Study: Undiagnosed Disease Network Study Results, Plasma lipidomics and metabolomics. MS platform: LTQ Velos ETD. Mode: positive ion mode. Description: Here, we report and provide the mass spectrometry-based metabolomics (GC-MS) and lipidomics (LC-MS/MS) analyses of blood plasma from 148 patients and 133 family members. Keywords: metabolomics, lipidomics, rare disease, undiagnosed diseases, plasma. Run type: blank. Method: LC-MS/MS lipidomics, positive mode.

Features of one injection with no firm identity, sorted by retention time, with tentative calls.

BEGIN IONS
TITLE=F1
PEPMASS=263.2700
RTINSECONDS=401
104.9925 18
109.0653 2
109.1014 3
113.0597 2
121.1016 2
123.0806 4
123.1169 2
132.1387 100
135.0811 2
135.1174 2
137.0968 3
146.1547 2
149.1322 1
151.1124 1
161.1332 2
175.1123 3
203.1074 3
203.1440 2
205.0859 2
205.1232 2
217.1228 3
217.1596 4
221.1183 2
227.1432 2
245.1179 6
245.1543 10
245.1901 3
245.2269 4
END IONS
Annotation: Tentative composition C14H35N2O2+. Estimated probability 0.74.
Peaks: 132.1387 C7H18NO+ loss of C7H17NO

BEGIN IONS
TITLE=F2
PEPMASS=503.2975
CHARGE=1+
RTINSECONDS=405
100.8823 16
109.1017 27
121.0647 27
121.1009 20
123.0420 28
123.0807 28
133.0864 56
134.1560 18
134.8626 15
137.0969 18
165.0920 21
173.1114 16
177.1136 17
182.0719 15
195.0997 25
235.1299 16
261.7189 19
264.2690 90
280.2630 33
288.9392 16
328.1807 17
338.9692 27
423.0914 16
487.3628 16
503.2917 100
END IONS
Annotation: By mass alone: 137.0969 C9H13O+, 133.0864 C6H13O3+, 123.0807 C8H11O+, 121.1009 C9H13+, 121.0647 C8H9O+, 109.1017 C8H13+. Often a marker: 133.0864 (polyethylene glycol unit); isomers are possible. No confident formula. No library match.

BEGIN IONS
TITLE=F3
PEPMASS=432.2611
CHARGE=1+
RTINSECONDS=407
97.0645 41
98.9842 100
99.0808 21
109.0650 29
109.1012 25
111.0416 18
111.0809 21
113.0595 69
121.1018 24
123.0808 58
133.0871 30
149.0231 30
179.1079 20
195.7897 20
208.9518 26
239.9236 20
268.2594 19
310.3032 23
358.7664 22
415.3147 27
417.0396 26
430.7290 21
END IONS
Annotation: By mass alone: 123.0808 C8H11O+, 121.1018 C9H13+, 113.0595 C6H9O2+, 111.0809 C7H11O+, 109.1012 C8H13+, 109.0650 C7H9O+, 99.0808 C6H11O+. No confident formula. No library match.

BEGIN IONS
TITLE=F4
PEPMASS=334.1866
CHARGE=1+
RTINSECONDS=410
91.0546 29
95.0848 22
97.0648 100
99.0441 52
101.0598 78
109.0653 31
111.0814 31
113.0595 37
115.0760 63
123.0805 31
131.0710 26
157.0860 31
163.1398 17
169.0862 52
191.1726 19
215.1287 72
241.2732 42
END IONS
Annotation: Tentative composition C15H28NO7+. This spectrum alone may not be enough to confirm it. Estimated probability 0.82.
Peaks: 91.0546 C7H7+; 95.0848 C7H11+; 97.0648 C6H9O+; 99.0441 C5H7O2+; 101.0598 C5H9O2+; 109.0653 C7H9O+; 111.0814 C7H11O+; 113.0595 C6H9O2+; 115.0760 C6H11O2+; 123.0805 C8H11O+; 131.0710 C6H11O3+; 157.0860 C8H13O3+ loss of C7H15NO4; 169.0862 C9H13O3+ loss of C6H15NO4; 215.1287 C11H19O4+ loss of C4H9NO3

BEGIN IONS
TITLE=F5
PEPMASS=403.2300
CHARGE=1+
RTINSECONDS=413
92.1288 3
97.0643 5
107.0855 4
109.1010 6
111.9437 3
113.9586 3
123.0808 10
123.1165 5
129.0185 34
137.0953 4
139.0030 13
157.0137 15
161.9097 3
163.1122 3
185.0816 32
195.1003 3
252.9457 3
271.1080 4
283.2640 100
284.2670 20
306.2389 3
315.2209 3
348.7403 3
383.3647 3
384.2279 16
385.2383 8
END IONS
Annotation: By mass alone: 157.0137 C6H5O5+, 129.0185 C5H5O4+, 123.1165 C9H15+, 123.0808 C8H11O+, 109.1010 C8H13+. No confident formula. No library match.

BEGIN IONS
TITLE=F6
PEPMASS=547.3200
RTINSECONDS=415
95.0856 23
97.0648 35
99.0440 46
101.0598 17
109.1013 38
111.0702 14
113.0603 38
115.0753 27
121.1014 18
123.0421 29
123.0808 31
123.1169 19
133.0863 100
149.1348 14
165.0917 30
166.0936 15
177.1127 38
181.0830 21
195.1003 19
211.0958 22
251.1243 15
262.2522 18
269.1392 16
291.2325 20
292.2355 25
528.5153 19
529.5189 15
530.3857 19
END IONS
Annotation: By mass alone: 165.0917 C10H13O2+, 133.0863 C6H13O3+, 123.1169 C9H15+, 123.0808 C8H11O+, 121.1014 C9H13+, 115.0753 C6H11O2+, 113.0603 C6H9O2+, 109.1013 C8H13+, 101.0598 C5H9O2+, 99.0440 C5H7O2+, 97.0648 C6H9O+, 95.0856 C7H11+. Often a marker: 133.0863 (polyethylene glycol unit); isomers are possible. No confident formula. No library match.

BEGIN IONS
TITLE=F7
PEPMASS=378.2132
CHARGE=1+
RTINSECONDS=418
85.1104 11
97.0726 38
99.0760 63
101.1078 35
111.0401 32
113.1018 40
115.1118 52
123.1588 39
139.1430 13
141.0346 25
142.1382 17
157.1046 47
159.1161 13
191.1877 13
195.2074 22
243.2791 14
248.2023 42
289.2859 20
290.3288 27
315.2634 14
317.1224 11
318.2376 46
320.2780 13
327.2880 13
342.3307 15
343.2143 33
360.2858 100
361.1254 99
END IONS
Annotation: By mass alone: 115.1118 C7H15O+, 101.1078 C5H13N2+. No confident formula. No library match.

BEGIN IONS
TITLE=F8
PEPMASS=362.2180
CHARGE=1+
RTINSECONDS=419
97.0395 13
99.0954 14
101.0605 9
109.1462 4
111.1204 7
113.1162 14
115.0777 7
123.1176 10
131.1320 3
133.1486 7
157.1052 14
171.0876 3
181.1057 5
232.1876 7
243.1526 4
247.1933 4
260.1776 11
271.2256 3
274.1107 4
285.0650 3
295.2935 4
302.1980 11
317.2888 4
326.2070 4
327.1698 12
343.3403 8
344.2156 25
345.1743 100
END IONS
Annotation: The ion is C17H32NO7+. A better scan would help confirm this. Much of the strong signal is not assigned to this ion.

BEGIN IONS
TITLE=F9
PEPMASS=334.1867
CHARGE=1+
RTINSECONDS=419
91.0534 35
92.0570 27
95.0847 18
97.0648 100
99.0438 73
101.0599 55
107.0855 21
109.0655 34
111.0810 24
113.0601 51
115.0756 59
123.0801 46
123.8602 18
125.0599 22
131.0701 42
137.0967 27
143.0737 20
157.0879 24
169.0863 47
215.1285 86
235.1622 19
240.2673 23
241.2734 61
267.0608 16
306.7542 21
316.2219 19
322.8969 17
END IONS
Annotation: The ion is C15H28NO7+. A better scan would help confirm this. Estimated probability 0.93.
Peaks: 91.0534 C7H7+; 97.0648 C6H9O+; 99.0438 C5H7O2+; 101.0599 C5H9O2+; 107.0855 C8H11+; 109.0655 C7H9O+; 111.0810 C7H11O+; 113.0601 C6H9O2+; 115.0756 C6H11O2+; 123.0801 C8H11O+; 125.0599 C7H9O2+; 131.0701 C6H11O3+; 137.0967 C9H13O+ loss of C6H15NO6; 157.0879 C11H11N+•; 169.0863 C9H13O3+ loss of C6H15NO4; 215.1285 C11H19O4+ loss of C4H9NO3

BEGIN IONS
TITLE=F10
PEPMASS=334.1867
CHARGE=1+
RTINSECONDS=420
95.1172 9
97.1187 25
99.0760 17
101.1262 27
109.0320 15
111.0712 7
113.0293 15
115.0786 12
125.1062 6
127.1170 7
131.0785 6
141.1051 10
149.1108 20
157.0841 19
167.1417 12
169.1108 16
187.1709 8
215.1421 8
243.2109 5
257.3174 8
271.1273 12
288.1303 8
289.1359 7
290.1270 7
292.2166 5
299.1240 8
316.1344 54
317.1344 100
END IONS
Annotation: The ion is C15H28NO7+. A better scan would help confirm this. Much of the strong signal is not assigned to this ion.

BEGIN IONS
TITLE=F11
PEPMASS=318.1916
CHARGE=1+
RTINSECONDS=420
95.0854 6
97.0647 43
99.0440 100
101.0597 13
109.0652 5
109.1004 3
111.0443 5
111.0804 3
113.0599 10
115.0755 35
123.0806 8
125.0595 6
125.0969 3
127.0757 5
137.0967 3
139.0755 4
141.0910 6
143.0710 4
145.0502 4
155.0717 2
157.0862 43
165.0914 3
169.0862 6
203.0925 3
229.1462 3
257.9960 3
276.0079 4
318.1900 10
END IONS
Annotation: Ion C15H28NO6+, likely [M+NH4]+ of C15H24O6; structure open. Estimated probability 0.87.
Candidates for C15H24O6 [M+NH4]+, with the chance of each: CC=COC1C(C2COC(C)(C)O2)OC2OC(C)(C)OC21: 11%; none of these: 89%
Peaks: 95.0854 C7H11+; 97.0647 C6H9O+; 99.0440 C5H7O2+; 101.0597 C5H9O2+; 109.0652 C7H9O+; 111.0443 C6H7O2+; 113.0599 C6H9O2+; 115.0755 C6H11O2+; 123.0806 C8H11O+ loss of C7H17NO5; 125.0595 C7H9O2+ loss of C8H19NO4; 127.0757 C7H11O2+ loss of C8H17NO4; 141.0910 C8H13O2+ loss of C7H15NO4; 145.0502 C6H9O4+ loss of C9H19NO2; 157.0862 C8H13O3+ loss of C7H15NO3; 169.0862 C9H13O3+ loss of C6H15NO3; 318.1900 precursor

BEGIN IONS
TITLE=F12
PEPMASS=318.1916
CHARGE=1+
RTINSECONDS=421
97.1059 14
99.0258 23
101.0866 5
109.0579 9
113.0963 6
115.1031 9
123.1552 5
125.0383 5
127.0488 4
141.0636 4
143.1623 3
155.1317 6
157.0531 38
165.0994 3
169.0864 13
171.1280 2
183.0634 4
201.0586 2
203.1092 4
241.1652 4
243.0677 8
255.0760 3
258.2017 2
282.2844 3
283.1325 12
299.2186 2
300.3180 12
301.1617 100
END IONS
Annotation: Tentative composition C15H28NO6+. A better scan would help confirm this.

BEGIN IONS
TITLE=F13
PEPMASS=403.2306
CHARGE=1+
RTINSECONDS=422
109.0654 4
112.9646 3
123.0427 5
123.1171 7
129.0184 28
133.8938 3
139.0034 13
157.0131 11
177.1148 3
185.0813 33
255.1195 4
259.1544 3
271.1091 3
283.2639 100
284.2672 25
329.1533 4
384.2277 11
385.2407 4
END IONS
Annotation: By mass alone: 129.0184 C5H5O4+, 123.1171 C9H15+. No confident formula. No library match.

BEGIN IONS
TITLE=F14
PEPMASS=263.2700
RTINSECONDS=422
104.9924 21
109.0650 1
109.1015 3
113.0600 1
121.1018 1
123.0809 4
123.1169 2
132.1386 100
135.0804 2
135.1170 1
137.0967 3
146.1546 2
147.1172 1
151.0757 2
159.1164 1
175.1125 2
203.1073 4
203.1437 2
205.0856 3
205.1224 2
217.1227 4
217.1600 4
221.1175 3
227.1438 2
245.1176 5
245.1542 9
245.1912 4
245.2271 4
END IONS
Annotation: Tentative composition C14H35N2O2+. Estimated probability 0.74.
Peaks: 132.1386 C7H18NO+ loss of C7H17NO

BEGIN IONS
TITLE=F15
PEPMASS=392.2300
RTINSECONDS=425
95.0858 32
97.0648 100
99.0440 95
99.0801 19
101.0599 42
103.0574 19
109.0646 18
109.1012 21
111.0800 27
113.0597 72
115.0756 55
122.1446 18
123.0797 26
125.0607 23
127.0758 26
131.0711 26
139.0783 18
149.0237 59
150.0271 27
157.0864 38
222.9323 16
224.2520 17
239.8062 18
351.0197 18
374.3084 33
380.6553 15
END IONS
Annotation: Tentative composition C18H34NO8+. A better scan would help confirm this. Estimated probability 0.70.
Peaks: 95.0858 C7H11+; 97.0648 C6H9O+; 99.0440 C5H7O2+; 99.0801 C6H11O+; 101.0599 C5H9O2+; 109.0646 C7H9O+; 109.1012 C8H13+; 111.0800 C7H11O+; 113.0597 C6H9O2+; 115.0756 C6H11O2+; 123.0797 C8H11O+; 125.0607 C7H9O2+; 127.0758 C7H11O2+; 131.0711 C6H11O3+; 149.0237 C8H5O3+; 157.0864 C8H13O3+
